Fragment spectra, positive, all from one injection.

{"spectrumId": 1, "parentMz": 640.5499, "precursorCharge": "1+", "mz": [640.5503, 501.2114, 339.8993, 297.2042, 195.1749, 177.1635, 144.1013, 121.1006, 109.1013, 107.0852, 97.1012, 95.0856, 85.0285, 81.0700], "abundance": [1000, 26, 26, 112, 43, 42, 33, 30, 37, 33, 47, 64, 648, 49], "annotation": ["C38H74NO6+ precursor", "", "", "", "C13H23O+", "C13H21+", "C7H14NO2+", "C9H13+", "C8H13+", "C8H11+", "C7H13+", "C7H11+", "C4H5O2+", "C6H9+"]}
Result: Tentative composition C38H74NO6+. Estimated probability 0.57. Retention 9.7 min.

{"spectrumId": 2, "parentMz": 568.5663, "precursorCharge": "1+", "mz": [568.5667, 550.5551, 314.3038, 312.3258, 300.2892, 298.3093, 296.2946, 282.2791, 268.2991, 264.2675, 252.2680, 97.1008, 95.0853, 81.0698], "abundance": [1000, 84, 165, 471, 761, 96, 123, 521, 38, 66, 65, 38, 51, 68], "annotation": ["C36H74NO3+ precursor", "C36H72NO2+ (H2O lost)", "", "C20H42NO+", "C18H38NO2+", "C19H40NO+", "C19H38NO+", "C18H36NO+", "C18H38N+", "C18H34N+", "C17H34N+", "C7H13+", "C7H11+", "C6H9+"]}
Result: Likely the lipid Cer 36:0;O2 (C36H73NO3, [M+H]+). Estimated probability 0.79. Retention 9.7 min.

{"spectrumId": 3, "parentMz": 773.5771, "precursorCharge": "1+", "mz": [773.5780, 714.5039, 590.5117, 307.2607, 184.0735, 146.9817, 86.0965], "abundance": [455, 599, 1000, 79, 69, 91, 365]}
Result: Precursor loses C3H9N to 714.5039. Small ions: 86.0965 C5H12N+. Formula: undetermined. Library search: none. Retention 9.8 min.

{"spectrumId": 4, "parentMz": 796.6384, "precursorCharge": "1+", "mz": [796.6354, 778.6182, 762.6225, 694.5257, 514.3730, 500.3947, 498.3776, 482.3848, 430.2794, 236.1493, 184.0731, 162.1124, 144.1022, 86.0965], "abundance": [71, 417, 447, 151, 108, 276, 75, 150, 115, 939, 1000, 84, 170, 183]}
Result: Small ions: 162.1124 C7H16NO3+, 144.1022 C7H14NO2+, 86.0965 C5H12N+. Formula: undetermined. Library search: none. Retention 9.8 min.

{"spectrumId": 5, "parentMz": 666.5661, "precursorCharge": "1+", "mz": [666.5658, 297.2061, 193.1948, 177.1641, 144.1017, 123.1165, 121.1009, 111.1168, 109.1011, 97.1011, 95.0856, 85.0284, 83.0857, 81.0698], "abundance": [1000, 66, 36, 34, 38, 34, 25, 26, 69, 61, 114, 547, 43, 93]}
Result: Formula candidates: C40H76NO6+ 0.89. If C40H76NO6+: fragment formulas: 297.2061 C17H29O4+, 193.1948 C14H25+, 177.1641 C13H21+, 123.1165 C9H15+, 121.1009 C9H13+, 111.1168 C8H15+, 109.1011 C8H13+, 97.1011 C7H13+, 95.0856 C7H11+, 85.0284 C4H5O2+, 83.0857 C6H11+, 81.0698 C6H9+. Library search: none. Retention 9.8 min.

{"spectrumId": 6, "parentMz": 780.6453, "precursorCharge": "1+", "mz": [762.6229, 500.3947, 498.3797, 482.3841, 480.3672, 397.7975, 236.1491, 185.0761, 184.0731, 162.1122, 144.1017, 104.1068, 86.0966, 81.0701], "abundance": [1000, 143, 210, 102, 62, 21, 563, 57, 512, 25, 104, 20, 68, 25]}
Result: Small ions: 144.1017 C7H14NO2+, 86.0966 C5H12N+. Formula: undetermined. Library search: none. Retention 9.8 min.

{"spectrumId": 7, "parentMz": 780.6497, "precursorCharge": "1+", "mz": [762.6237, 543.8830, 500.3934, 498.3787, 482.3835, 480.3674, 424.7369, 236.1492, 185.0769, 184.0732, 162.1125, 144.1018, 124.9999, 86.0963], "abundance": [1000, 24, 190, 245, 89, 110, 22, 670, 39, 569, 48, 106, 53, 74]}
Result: Small ions: 144.1018 C7H14NO2+, 86.0963 C5H12N+. Formula: undetermined. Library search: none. Retention 9.8 min.

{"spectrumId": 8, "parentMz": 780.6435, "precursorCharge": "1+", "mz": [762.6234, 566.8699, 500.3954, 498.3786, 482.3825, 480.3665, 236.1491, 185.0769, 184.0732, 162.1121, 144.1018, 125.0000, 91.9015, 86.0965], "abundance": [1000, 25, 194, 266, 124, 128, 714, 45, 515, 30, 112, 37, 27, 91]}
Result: Small ions: 144.1018 C7H14NO2+, 86.0965 C5H12N+. Formula: undetermined. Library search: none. Retention 9.8 min.

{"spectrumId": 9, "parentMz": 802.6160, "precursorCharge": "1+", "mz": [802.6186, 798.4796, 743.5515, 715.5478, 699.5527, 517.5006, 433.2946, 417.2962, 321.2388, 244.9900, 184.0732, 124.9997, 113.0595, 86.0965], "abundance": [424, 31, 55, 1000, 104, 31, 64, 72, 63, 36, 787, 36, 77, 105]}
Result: Tentatively the lipid SM 37:0;O4 (C42H87N2O8P, [M+Na]+). The selected precursor is its M+1 isotope peak. Estimated probability 0.62. Retention 9.8 min.

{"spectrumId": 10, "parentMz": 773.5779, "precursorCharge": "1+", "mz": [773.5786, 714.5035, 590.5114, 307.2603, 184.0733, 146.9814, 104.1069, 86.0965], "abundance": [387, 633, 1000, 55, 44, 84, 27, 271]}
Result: Precursor loses C3H9N to 714.5035. Small ions: 86.0965 C5H12N+. Formula: undetermined. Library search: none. Retention 9.9 min.

{"spectrumId": 11, "parentMz": 568.5665, "precursorCharge": "1+", "mz": [568.5692, 550.5556, 314.3050, 312.3259, 300.2896, 298.3109, 296.2939, 284.2942, 282.2790, 270.2796, 264.2688, 256.2633, 252.2666, 95.0853], "abundance": [1000, 124, 86, 519, 771, 77, 75, 71, 479, 98, 53, 84, 63, 64], "annotation": ["C36H74NO3+ precursor", "C36H72NO2+ (H2O lost)", "C19H40NO2+", "C20H42NO+", "C18H38NO2+", "C19H40NO+", "C19H38NO+", "C18H38NO+", "C18H36NO+", "C17H36NO+", "C18H34N+", "C16H34NO+", "", "C7H11+"]}
Result: Likely the lipid Cer 36:0;O2 (C36H73NO3, [M+H]+). Estimated probability 0.79. Retention 9.9 min.

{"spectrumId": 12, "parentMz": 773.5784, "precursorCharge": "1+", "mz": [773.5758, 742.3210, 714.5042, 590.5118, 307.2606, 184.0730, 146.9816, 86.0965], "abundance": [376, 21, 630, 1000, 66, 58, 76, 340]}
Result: Precursor loses C3H9N to 714.5042. Small ions: 86.0965 C5H12N+. Formula: undetermined. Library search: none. Retention 9.9 min.

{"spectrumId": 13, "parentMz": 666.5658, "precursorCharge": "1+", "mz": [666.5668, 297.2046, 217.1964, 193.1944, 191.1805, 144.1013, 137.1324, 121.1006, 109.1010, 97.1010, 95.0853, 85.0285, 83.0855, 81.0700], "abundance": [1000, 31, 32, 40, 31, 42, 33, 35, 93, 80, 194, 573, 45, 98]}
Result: Small ions: 137.1324 C10H17+, 121.1006 C9H13+, 109.1010 C8H13+, 97.1010 C7H13+, 95.0853 C7H11+, 85.0285 C4H5O2+, 83.0855 C6H11+, 81.0700 C6H9+. Formula: undetermined. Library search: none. Retention 10.0 min.

{"spectrumId": 14, "parentMz": 568.5659, "precursorCharge": "1+", "mz": [568.5695, 550.5577, 314.3032, 312.3261, 300.2897, 298.3102, 296.2943, 282.2787, 270.2786, 264.2681, 252.2690, 109.1015, 95.0854, 83.0854], "abundance": [1000, 74, 156, 477, 741, 77, 90, 535, 98, 75, 64, 76, 92, 66], "annotation": ["C36H74NO3+ precursor", "C36H72NO2+ (H2O lost)", "", "C20H42NO+", "C18H38NO2+", "C19H40NO+", "C19H38NO+", "C18H36NO+", "C17H36NO+", "C18H34N+", "C17H34N+", "C8H13+", "C7H11+", "C6H11+"]}
Result: Likely the lipid Cer 36:0;O2 (C36H73NO3, [M+H]+). Estimated probability 0.78. Retention 10.0 min.

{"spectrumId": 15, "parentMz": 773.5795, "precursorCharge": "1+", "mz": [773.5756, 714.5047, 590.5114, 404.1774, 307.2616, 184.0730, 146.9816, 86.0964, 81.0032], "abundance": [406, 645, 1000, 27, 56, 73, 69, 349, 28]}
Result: Precursor loses C3H9N to 714.5047. Small ions: 86.0964 C5H12N+. Formula: undetermined. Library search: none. Retention 10.0 min.

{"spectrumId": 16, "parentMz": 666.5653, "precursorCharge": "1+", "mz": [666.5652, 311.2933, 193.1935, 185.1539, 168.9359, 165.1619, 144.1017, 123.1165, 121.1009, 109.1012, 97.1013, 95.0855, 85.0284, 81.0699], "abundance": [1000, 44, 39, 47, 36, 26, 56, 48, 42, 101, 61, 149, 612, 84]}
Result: Formula candidates: C40H76NO6+ 0.64. If C40H76NO6+: fragment formulas: 311.2933 C20H39O2+, 185.1539 C11H21O2+, 123.1165 C9H15+, 121.1009 C9H13+, 109.1012 C8H13+, 97.1013 C7H13+, 95.0855 C7H11+, 85.0284 C4H5O2+, 81.0699 C6H9+. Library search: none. Retention 10.1 min.

{"spectrumId": 17, "parentMz": 568.5667, "precursorCharge": "1+", "mz": [568.5682, 550.5572, 314.3042, 312.3254, 300.2894, 298.3098, 296.2942, 284.2939, 282.2790, 270.2791, 264.2692, 252.2680, 109.1008, 85.1010], "abundance": [1000, 68, 152, 475, 776, 106, 98, 52, 505, 100, 61, 64, 58, 51], "annotation": ["C36H74NO3+ precursor", "C36H72NO2+ (H2O lost)", "C19H40NO2+", "C20H42NO+", "C18H38NO2+", "C19H40NO+", "C19H38NO+", "C18H38NO+", "C18H36NO+", "C17H36NO+", "C18H34N+", "C17H34N+", "C8H13+", "C6H13+"]}
Result: Likely the lipid Cer 36:0;O2 (C36H73NO3, [M+H]+). Estimated probability 0.79. Retention 10.1 min.

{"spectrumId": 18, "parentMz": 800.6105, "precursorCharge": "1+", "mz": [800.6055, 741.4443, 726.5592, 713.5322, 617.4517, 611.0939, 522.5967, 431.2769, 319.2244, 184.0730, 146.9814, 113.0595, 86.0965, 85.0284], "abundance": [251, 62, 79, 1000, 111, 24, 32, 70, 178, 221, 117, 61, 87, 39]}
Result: Small ions: 113.0595 C6H9O2+, 86.0965 C5H12N+. Formula: undetermined. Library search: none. Retention 10.1 min.

{"spectrumId": 19, "parentMz": 568.5667, "precursorCharge": "1+", "mz": [568.5693, 314.3049, 312.3258, 300.2892, 298.3102, 296.2941, 282.2787, 270.2785, 264.2690, 254.2835, 252.2677, 95.0851, 83.0856, 81.0699], "abundance": [1000, 117, 477, 885, 104, 80, 632, 75, 52, 45, 51, 63, 59, 50], "annotation": ["C36H74NO3+ precursor", "C19H40NO2+", "C20H42NO+", "C18H38NO2+", "C19H40NO+", "C19H38NO+", "C18H36NO+", "C17H36NO+", "C18H34N+", "C17H36N+", "C17H34N+", "C7H11+", "C6H11+", "C6H9+"]}
Result: Likely the lipid Cer 36:0;O2 (C36H73NO3, [M+H]+). Estimated probability 0.79. Retention 10.2 min.

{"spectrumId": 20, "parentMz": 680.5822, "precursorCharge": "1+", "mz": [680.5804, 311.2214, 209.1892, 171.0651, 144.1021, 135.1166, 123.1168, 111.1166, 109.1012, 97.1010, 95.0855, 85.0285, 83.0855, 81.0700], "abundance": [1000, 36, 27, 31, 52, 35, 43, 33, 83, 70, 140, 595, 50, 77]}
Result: Formula candidates: C41H78NO6+ 0.88. If C41H78NO6+: fragments: 311.2214 C18H31O4+, 209.1892 C14H25O+, 171.0651 C8H11O4+, 135.1166 C10H15+, 123.1168 C9H15+, 111.1166 C8H15+, 109.1012 C8H13+, 97.1010 C7H13+, 95.0855 C7H11+, 85.0285 C4H5O2+, 83.0855 C6H11+, 81.0700 C6H9+. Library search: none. Retention 10.2 min.

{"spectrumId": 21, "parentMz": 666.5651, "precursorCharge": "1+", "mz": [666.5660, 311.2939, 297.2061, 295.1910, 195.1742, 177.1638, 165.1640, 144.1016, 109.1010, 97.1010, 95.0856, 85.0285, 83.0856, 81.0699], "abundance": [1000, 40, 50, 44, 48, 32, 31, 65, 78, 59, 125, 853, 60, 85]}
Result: Small ions: 144.1016 C7H14NO2+, 109.1010 C8H13+, 97.1010 C7H13+, 95.0856 C7H11+, 85.0285 C4H5O2+, 83.0856 C6H11+, 81.0699 C6H9+. Formula candidates: C40H76NO6+ 0.46. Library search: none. Retention 10.2 min.

{"spectrumId": 22, "parentMz": 568.5667, "precursorCharge": "1+", "mz": [568.5694, 314.3070, 312.3258, 300.2896, 298.3112, 296.2955, 282.2791, 270.2795, 264.2677, 254.2834, 252.2683, 97.1008, 95.0856, 90.0552], "abundance": [1000, 85, 434, 752, 48, 66, 540, 80, 53, 54, 42, 39, 50, 38], "annotation": ["C36H74NO3+ precursor", "", "C20H42NO+", "C18H38NO2+", "C19H40NO+", "C19H38NO+", "C18H36NO+", "C17H36NO+", "C18H34N+", "C17H36N+", "C17H34N+", "C7H13+", "C7H11+", "C3H8NO2+"]}
Result: Likely the lipid Cer 36:0;O2 (C36H73NO3, [M+H]+). Estimated probability 0.79. Retention 10.2 min.

{"spectrumId": 23, "parentMz": 1061.8105, "precursorCharge": "1+", "mz": [531.4077, 406.7528, 345.2107, 291.1981, 273.1883, 153.8712, 123.0107, 111.1170, 105.0004, 97.1010, 85.1012, 83.0858, 77.0055], "abundance": [222, 45, 186, 68, 116, 31, 121, 81, 1000, 116, 145, 48, 49], "annotation": ["", "", "C18H33O4S+", "C15H31O3S+", "C15H29O2S+", "", "C3H7O3S+", "C8H15+", "C3H5O2S+", "C7H13+", "C6H13+", "C6H11+", "C2H5OS+"]}
Result: Tentative composition C60H117O10S2+. Estimated probability 0.58. Retention 10.5 min.
Structure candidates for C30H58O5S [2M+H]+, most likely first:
- 30% Didodecyl 3,3'-sulphinylbispropionate, CCCCCCCCCCCCOC(=O)CC[S+]([O-])CCC(=O)OCCCCCCCCCCCC
- 70% not listed

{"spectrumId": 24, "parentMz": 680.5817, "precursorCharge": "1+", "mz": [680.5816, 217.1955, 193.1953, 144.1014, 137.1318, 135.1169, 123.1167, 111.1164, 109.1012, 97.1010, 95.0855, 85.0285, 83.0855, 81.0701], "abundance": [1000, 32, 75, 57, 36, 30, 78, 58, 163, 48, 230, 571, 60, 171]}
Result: Formula candidates: C41H78NO6+ 0.89. If C41H78NO6+: assigned ions: 217.1955 C16H25+, 193.1953 C14H25+, 137.1318 C10H17+, 135.1169 C10H15+, 123.1167 C9H15+, 111.1164 C8H15+, 109.1012 C8H13+, 97.1010 C7H13+, 95.0855 C7H11+, 85.0285 C4H5O2+, 83.0855 C6H11+, 81.0701 C6H9+. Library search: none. Retention 10.6 min.

{"spectrumId": 25, "parentMz": 706.5974, "precursorCharge": "1+", "mz": [706.5972, 621.0698, 217.1952, 193.1945, 137.1315, 123.1165, 121.1008, 109.1011, 97.1012, 95.0854, 93.0703, 85.0284, 83.0853, 81.0700], "abundance": [1000, 26, 37, 68, 32, 81, 41, 145, 72, 248, 29, 270, 51, 120], "annotation": ["C43H80NO6+ precursor", "", "C16H25+", "C14H25+", "C10H17+", "C9H15+", "C9H13+", "C8H13+", "C7H13+", "C7H11+", "C7H9+", "C4H5O2+", "C6H11+", "C6H9+"]}
Result: Tentative composition C43H80NO6+. Estimated probability 0.60. Retention 10.6 min.

{"spectrumId": 26, "parentMz": 706.6004, "precursorCharge": "1+", "mz": [706.5983, 235.2051, 217.1953, 193.1954, 144.1019, 123.1169, 111.1167, 109.1010, 107.0856, 97.1011, 95.0856, 85.0285, 83.0857, 81.0700], "abundance": [1000, 46, 70, 83, 42, 72, 60, 200, 37, 82, 287, 351, 67, 140], "annotation": ["C43H80NO6+ precursor", "C16H27O+", "C16H25+", "C14H25+", "C7H14NO2+", "C9H15+", "C8H15+", "C8H13+", "C8H11+", "C7H13+", "C7H11+", "C4H5O2+", "C6H11+", "C6H9+"]}
Result: Tentative composition C43H80NO6+. Estimated probability 0.60. Retention 10.6 min.

{"spectrumId": 27, "parentMz": 694.5969, "precursorCharge": "1+", "mz": [694.5963, 326.2234, 297.2041, 177.1631, 123.1170, 121.1018, 109.1012, 97.1010, 96.9448, 95.0855, 85.0285, 83.0857, 81.0700], "abundance": [1000, 52, 46, 39, 51, 32, 40, 82, 31, 78, 528, 81, 102], "annotation": ["C42H80NO6+ precursor", "", "", "C13H21+", "C9H15+", "C9H13+", "C8H13+", "C7H13+", "", "C7H11+", "C4H5O2+", "C6H11+", "C6H9+"]}
Result: Ion C42H80NO6+, likely [M]+ of C42H80NO6; structure open. Estimated probability 0.79. Retention 10.8 min.

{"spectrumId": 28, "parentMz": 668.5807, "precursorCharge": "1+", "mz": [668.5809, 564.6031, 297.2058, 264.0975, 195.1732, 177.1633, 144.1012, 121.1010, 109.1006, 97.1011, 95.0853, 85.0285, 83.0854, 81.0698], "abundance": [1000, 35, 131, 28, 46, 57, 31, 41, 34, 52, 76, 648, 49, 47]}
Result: Formula candidates: C40H78NO6+ 0.60. If C40H78NO6+: main product ions: 297.2058 C17H29O4+, 177.1633 C13H21+, 121.1010 C9H13+, 109.1006 C8H13+, 97.1011 C7H13+, 95.0853 C7H11+, 85.0285 C4H5O2+, 83.0854 C6H11+, 81.0698 C6H9+. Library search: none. Retention 10.8 min.

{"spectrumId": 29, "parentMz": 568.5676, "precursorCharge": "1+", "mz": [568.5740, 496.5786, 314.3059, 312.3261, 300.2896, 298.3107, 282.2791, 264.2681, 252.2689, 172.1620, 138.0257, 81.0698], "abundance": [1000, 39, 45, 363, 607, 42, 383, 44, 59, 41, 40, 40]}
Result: Formula candidates: C36H74NO3+ 0.80. Top candidate: [M+H]+ of C36H73NO3. If C36H74NO3+: main product ions: 314.3059 C19H40NO2+, 312.3261 C20H42NO+, 300.2896 C18H38NO2+, 298.3107 C19H40NO+, 282.2791 C18H36NO+, 264.2681 C18H34N+, 252.2689 C17H34N+, 81.0698 C6H9+. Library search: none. Retention 10.8 min.

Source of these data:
Species: Tunicata
Instrument: 6545 Q-TOF LC/MS
Study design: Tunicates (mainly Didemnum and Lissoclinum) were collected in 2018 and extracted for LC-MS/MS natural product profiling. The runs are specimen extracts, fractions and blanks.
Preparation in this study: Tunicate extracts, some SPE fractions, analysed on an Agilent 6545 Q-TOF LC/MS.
This injection: method: Agilent 6545 Q-TOF LC/MS; material: tunicate
Study: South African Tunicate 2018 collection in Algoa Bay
